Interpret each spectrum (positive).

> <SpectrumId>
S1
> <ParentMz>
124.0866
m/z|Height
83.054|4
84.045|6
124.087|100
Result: The ion is C6H10N3+. This scan alone may not settle the call. Retention 5.8 min.

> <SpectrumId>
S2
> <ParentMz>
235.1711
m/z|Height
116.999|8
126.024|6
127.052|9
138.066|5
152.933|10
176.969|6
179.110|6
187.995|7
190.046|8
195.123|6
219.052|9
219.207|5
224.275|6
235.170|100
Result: Tentative composition C15H23O2+. This scan alone may not settle the call. Retention 5.7 min.

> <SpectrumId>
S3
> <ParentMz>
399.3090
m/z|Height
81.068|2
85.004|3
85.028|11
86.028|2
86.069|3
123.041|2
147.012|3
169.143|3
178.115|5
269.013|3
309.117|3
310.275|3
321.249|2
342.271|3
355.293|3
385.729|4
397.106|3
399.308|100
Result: The ion is C21H44NaO5+. Another ion of the same compound would help confirm this. Retention 6.6 min.

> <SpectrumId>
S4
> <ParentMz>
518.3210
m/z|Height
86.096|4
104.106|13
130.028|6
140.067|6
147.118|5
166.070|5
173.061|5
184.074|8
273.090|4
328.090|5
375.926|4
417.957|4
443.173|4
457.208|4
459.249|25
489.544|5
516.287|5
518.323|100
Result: Tentatively the lipid LPC 16:0 (C24H50NO7P, [M+Na]+). Estimated probability 0.69. Retention 6.2 min.
Peaks: 86.096 = C5H12N+; 104.106 = C5H14NO+; 173.061 = C11H9O2+; 459.249 = C21H41NaO7P+ (C3H9N lost); 518.323 = C24H50NNaO7P+ precursor

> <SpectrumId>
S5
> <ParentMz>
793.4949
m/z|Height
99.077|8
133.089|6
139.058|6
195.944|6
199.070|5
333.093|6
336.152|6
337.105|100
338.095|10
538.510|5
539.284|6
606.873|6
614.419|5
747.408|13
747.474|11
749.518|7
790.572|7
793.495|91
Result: Tentative composition C42H75NaO10P+. Another ion of the same compound would help confirm this. Estimated probability 0.67. Retention 6.5 min.

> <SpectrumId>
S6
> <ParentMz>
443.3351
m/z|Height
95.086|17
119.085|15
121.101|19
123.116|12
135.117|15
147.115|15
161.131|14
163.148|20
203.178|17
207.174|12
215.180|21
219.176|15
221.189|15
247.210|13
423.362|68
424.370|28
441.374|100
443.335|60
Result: Tentative composition C23H48NaO6+. Another ion of the same compound would help confirm this. Estimated probability 0.74. Retention 6.5 min.
Peaks: 95.086 = C7H11+; 119.085 = C9H11+; 121.101 = C9H13+; 135.117 = C10H15+; 163.148 = C12H19+; 207.174 = C14H23O+; 215.180 = C16H23+

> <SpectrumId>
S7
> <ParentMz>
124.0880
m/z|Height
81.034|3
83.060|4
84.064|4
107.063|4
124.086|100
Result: Tentative composition C6H10N3+. Retention 6.1 min.

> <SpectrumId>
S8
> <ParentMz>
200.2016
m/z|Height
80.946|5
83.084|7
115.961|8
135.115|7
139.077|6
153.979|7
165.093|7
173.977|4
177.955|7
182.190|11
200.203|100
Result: Tentative composition C12H26NO+. Retention 6.4 min.

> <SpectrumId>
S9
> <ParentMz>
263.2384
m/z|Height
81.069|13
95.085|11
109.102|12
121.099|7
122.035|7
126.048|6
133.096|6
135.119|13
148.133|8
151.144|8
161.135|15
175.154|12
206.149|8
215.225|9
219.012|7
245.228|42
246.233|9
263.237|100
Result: Tentative composition C18H31O+. Retention 5.9 min.

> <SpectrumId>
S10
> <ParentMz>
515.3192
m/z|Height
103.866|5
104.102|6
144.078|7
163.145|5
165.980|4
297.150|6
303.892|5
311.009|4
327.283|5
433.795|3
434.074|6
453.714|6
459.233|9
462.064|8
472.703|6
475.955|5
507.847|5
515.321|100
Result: Tentative composition C25H48NaO9+. Another ion of the same compound would help confirm this. Retention 6.1 min.

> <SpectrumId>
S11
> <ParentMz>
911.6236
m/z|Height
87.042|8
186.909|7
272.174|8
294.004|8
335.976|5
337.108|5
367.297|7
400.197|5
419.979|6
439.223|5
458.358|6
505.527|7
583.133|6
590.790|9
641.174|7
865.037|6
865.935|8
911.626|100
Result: Tentative composition C45H92NaO16+. Another ion of the same compound would help confirm this. Retention 6.2 min.

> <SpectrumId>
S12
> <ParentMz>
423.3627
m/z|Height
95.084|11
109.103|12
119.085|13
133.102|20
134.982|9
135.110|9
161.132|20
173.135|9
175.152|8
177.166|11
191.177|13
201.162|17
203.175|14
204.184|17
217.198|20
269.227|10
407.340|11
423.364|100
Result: Tentative composition C30H47O+. Retention 6.5 min.

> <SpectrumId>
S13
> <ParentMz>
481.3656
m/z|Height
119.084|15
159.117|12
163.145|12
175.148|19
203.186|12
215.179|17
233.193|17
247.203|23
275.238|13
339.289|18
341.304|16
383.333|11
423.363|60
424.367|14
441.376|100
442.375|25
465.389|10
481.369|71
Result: Likely formula C30H50O3 ([M+Na]+, ion C30H50NaO3+). This scan alone may not settle the call. Estimated probability 0.81. Retention 6.5 min.
Peaks: 159.117 = C12H15+; 175.148 = C13H19+; 215.179 = C16H23+; 247.203 = C15H28NaO+; 275.238 = C19H31O+; 341.304 = C21H41O3+; 383.333 = C27H43O+ (C3H7NaO2 lost); 441.376 = C30H49O2+ (HNaO lost); 481.369 = C30H50NaO3+ precursor

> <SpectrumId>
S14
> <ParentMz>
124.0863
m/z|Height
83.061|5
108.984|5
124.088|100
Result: The ion is C6H10N3+. This scan alone may not settle the call. Estimated probability 0.97. Retention 6.1 min.
Peaks: 83.061 = C4H7N2+ (C2H3N lost); 124.088 = C6H10N3+ precursor

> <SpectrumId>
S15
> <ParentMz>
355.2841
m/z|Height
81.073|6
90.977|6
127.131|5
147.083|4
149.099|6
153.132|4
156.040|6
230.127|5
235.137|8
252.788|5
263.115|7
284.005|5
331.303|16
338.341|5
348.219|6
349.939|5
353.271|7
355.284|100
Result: Tentative composition C21H39O4+. This scan alone may not settle the call. Retention 6.5 min.

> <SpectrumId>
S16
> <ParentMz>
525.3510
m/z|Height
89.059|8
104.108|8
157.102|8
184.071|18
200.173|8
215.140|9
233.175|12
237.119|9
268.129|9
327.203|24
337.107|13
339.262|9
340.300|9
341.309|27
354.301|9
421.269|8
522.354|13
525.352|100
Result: By mass alone: 157.102 C12H13+, 104.108 C5H14NO+, 89.059 C4H9O2+. Often a marker: 104.108 (choline), 89.059 (polyethylene glycol unit); isomers are possible. Retention 6.7 min.

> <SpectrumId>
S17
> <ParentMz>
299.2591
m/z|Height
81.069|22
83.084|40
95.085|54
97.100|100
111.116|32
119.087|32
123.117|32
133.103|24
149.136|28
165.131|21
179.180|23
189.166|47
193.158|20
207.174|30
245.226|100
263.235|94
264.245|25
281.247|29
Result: The ion is C18H35O3+. Retention 5.9 min.

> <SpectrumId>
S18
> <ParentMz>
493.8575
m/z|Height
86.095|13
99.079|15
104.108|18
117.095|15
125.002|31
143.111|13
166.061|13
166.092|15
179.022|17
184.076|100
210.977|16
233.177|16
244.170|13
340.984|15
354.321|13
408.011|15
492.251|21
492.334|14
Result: By mass alone: 104.108 C5H14NO+, 86.095 C5H12N+. Often a marker: 104.108 (choline); isomers are possible. Retention 6.4 min.

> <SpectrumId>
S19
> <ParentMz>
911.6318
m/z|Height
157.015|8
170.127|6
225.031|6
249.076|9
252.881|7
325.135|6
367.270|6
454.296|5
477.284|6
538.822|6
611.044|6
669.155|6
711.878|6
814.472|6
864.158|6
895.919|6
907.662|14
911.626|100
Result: The ion is C45H92NaO16+. Another ion of the same compound would help confirm this. Retention 6.2 min.

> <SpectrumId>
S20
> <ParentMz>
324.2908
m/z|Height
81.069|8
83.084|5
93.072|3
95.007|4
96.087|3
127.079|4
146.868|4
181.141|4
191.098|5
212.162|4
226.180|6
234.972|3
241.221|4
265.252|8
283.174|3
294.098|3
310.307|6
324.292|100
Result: The ion is C20H38NO2+. Retention 6.4 min.

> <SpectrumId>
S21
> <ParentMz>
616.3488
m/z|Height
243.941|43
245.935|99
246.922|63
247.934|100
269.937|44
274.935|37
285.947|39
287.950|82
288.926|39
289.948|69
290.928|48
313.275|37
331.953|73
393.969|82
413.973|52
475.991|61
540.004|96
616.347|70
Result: Tentative composition C27H55NO12P+. This scan alone may not settle the call. Much of the strong signal is not assigned to this ion. Retention 5.7 min.

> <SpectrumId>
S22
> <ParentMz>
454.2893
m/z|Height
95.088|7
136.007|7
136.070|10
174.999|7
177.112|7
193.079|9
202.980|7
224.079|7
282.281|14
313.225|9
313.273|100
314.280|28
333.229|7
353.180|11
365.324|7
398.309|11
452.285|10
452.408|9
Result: Tentatively the lipid LPE 16:0 (C21H44NO7P, [M+H]+). This scan alone may not settle the call. Estimated probability 0.53. Retention 5.8 min.
Peaks: 174.999 = C2H8O7P+; 177.112 = C8H17O4+; 282.281 = C18H36NO+; 313.273 = C19H37O3+

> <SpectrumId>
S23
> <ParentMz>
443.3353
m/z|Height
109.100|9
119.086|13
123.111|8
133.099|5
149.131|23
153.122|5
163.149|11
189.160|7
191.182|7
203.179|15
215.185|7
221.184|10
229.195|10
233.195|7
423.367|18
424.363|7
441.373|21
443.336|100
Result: Tentative composition C23H48NaO6+. Another ion of the same compound would help confirm this. Retention 6.5 min.

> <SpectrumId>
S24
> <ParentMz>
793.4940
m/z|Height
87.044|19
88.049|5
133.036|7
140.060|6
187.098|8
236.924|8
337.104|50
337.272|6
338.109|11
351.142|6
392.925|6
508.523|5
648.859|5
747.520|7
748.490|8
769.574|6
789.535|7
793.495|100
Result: Tentative composition C42H75NaO10P+. Another ion of the same compound would help confirm this. Estimated probability 0.73. Retention 6.5 min.
Peaks: 87.044 = C4H7O2+; 793.495 = C42H75NaO10P+ precursor

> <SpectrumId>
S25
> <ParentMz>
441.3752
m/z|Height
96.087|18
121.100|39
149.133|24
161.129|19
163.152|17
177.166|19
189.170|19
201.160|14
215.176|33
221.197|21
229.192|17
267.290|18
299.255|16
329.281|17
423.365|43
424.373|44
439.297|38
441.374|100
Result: Tentative composition C30H49O2+. Much of the strong signal is not assigned to this ion. Retention 6.5 min.

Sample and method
Organism or sample type: Homo sapiens
Instrument: impact
Study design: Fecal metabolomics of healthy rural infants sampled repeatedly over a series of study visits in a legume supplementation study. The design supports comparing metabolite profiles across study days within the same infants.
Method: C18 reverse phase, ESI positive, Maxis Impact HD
Extract: ethanol-water (9:1)
Material: feces
Time: day 12
Clinical group: healthy
Project: Malawi Legume Study
